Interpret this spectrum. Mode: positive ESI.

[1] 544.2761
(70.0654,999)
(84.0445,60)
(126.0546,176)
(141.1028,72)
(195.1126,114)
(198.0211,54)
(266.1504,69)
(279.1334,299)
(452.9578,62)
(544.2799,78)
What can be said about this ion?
Ion formula probably C27H38N5O7+. Confidence 0.70. Retention 2.7 min.
Assigned peaks: 70.0654 = C4H8N+; 84.0445 = C4H6NO+; 126.0546 = C6H8NO2+; 141.1028 = C7H13N2O+; 195.1126 = C10H15N2O2+; 266.1504 = C13H20N3O3+; 279.1334 = C14H19N2O4+; 544.2799 = C27H38N5O7+ precursor
Candidates for C27H37N5O7 [M+H]+, with the chance of each: CC(NC(=O)C1CCCN1C(=O)C1CCCN1)C(=O)NC(Cc1ccc(O)cc1)C(=O)N1CCCC1C(=O)O (in silico) 0.13; CC(N)C(=O)N1CCCC1C(=O)N1CCCC1C(=O)NC(Cc1ccc(O)cc1)C(=O)N1CCCC1C(=O)O 0.09; other 0.78

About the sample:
Source: Homo sapiens
Mass spectrometer: Q Exactive
Preparation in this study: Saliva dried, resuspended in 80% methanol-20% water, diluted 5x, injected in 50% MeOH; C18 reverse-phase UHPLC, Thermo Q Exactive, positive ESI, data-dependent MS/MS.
Extract: 80% methanol
Time: waking
Material: saliva
Dataset: SEED - Saliva Dataset
MassIVE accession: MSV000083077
